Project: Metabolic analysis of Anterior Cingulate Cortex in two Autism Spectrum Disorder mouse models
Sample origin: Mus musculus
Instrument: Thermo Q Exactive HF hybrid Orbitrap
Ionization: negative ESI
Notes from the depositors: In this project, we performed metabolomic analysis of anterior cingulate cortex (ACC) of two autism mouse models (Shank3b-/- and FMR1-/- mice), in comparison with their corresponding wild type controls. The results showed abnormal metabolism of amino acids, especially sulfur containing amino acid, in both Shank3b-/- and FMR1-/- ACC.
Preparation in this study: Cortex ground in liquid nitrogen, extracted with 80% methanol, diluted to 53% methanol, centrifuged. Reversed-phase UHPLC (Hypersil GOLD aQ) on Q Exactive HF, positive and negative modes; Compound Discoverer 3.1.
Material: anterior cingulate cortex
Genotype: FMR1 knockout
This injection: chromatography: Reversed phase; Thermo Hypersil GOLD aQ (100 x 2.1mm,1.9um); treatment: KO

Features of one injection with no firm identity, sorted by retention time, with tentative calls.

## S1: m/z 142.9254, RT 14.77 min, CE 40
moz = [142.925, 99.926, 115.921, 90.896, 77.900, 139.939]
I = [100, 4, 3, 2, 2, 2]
Likely inorganic or metal-containing ion.

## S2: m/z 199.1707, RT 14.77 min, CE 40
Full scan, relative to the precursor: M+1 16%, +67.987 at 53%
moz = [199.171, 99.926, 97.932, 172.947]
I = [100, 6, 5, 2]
Ion formula probably C12H23O2-. This scan alone may not settle the call.

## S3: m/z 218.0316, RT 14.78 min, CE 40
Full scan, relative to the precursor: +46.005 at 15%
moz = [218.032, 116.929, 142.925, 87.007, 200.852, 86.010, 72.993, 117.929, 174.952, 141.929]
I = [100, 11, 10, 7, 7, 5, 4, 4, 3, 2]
Likely inorganic or metal-containing ion.

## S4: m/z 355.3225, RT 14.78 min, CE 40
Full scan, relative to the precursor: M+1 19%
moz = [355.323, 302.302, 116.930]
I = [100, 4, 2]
Ion formula probably C22H43O3-. This scan alone may not settle the call.

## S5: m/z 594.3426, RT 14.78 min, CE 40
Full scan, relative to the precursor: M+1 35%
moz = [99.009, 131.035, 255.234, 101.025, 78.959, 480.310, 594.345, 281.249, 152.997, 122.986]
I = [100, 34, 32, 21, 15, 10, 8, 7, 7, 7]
Likely the lipid PC 20:1;O2 (C28H54NO10P, [M-H]-).

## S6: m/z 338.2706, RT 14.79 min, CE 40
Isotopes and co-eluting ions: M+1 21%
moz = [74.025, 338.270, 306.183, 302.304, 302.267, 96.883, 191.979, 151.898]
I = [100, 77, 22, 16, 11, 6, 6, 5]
Ion C20H36NO3-, likely [M-H]- of C20H37NO3; structure open.

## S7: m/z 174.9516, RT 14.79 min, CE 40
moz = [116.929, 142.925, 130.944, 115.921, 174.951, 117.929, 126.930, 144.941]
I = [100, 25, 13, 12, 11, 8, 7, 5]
Likely inorganic or metal-containing ion.

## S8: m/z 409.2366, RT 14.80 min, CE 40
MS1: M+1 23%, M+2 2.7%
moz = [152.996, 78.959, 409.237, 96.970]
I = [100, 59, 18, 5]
Likely the lipid LPA 16:0 (C19H39O7P, [M-H]-).

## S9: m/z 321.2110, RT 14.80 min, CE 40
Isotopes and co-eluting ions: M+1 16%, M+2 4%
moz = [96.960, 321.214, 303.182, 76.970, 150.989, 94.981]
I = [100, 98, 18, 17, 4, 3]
Formula candidates: C16H33O4S- 0.81. The first would be C16H34O4S as [M-H]-. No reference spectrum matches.

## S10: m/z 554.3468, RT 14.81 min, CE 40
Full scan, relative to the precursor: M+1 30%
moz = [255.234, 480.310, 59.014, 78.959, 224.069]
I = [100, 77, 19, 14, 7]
Likely the lipid LPC 16:0 (C24H50NO7P, [M+CH3COO]-).

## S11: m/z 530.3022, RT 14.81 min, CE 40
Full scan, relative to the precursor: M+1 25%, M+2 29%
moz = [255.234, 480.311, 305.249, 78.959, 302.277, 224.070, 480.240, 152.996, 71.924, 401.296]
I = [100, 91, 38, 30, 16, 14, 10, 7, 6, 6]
Likely the lipid LPC 16:0 (C24H50NO7P, [M+Cl]-).

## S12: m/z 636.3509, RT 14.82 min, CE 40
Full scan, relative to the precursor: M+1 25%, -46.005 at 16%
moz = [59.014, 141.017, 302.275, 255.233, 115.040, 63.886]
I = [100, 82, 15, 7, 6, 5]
No confident formula. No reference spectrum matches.

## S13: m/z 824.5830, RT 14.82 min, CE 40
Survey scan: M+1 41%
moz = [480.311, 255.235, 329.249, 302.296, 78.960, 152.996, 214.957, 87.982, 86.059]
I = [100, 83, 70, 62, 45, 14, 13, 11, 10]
Ion C46H83NO9P-, likely [M+HCOO]- of C45H82NO7P; structure open.

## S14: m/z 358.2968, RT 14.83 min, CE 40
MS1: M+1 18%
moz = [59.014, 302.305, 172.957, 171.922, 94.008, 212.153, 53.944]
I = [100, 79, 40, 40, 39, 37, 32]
Ion formula probably C20H40NO4-.

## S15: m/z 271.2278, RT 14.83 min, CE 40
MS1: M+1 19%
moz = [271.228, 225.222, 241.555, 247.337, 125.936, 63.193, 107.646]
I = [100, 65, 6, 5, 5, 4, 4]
Mass differences fit CH2O2 to 225.222. The ion is C16H31O3-. This scan alone may not settle the call.

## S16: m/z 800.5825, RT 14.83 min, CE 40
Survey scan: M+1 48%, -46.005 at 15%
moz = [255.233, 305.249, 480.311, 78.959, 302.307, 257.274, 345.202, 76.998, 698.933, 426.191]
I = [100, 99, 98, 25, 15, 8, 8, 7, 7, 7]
Ion formula probably C44H83NO9P-.

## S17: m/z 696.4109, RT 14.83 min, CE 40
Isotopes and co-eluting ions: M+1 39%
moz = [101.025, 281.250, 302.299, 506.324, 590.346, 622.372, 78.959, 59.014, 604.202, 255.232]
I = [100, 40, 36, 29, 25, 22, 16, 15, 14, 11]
Ion formula probably C33H63NO12P-. This ion alone may not settle the call.

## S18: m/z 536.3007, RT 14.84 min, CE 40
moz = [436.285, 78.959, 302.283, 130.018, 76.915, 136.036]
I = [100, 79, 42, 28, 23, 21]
A weak lead: PE O-20:2;O2, C25H48NO9P, [M-H]-. This scan alone may not settle the call.

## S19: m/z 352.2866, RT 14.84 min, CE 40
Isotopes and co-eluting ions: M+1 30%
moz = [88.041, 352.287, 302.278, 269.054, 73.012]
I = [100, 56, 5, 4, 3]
Ion C21H38NO3-, likely [M-H]- of C21H39NO3; structure open.

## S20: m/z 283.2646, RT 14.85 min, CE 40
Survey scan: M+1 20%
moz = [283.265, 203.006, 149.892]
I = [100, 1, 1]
Ion formula probably C18H35O2-. This scan alone may not settle the call.

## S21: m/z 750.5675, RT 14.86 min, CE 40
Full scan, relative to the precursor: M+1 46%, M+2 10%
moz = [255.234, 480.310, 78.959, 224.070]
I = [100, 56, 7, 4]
Ion formula probably C40H81NO9P-. Class: Glycerophospholipids.

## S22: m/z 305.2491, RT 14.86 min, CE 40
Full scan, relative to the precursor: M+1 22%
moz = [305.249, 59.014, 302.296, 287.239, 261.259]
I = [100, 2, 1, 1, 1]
Mass differences fit H2O to 287.239, CO2 to 261.259. Ion C20H33O2-, likely [M-H]- of C20H34O2; structure open.

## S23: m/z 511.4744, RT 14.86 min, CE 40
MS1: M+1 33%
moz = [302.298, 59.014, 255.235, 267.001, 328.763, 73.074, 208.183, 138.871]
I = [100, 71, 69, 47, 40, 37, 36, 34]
Ion formula probably C32H63O4-. Much of the strong signal is not assigned to this ion.

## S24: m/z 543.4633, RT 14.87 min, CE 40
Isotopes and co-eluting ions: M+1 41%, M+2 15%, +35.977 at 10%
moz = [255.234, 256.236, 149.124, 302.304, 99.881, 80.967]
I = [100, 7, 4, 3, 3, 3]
Ion formula probably C32H63O6-. This scan alone may not settle the call.

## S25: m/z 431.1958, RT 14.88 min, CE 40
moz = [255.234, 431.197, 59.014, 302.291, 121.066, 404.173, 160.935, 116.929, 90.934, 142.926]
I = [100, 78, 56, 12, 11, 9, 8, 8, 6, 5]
No confident formula. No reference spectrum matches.

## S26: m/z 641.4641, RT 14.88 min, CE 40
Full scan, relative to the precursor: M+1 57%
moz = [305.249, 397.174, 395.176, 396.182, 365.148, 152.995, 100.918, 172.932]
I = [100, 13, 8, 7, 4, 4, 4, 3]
Formula candidates: C36H65O9- 0.31. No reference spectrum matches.

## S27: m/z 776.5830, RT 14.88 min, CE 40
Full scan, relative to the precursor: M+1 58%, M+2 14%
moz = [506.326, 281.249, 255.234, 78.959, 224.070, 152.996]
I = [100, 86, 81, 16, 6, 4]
Ion formula probably C42H83NO9P-.

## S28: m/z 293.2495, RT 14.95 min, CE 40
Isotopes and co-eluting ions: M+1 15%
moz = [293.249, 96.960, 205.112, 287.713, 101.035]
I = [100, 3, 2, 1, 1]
Ion formula probably C19H33O2-.

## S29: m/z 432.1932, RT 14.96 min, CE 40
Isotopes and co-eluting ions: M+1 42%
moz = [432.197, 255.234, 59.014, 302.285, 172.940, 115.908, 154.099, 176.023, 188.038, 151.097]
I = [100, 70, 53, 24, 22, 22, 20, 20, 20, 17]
No confident formula. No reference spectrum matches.

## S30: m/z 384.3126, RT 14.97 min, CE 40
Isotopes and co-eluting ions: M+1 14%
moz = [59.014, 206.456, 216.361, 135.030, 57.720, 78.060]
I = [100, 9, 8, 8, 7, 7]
Ion formula probably C22H42NO4-.
Candidates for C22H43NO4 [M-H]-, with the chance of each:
- 0.12 [(2R,3S)-2-acetamido-1-hydroxyoctadecan-3-yl] acetate, CCCCCCCCCCCCCCCC(OC(C)=O)C(CO)NC(C)=O
- 0.06 1,2-diacetylsphingosine, CCCCCCCCCCCCCCCC(O)C(COC(C)=O)NC(C)=O
- 0.82 none of these
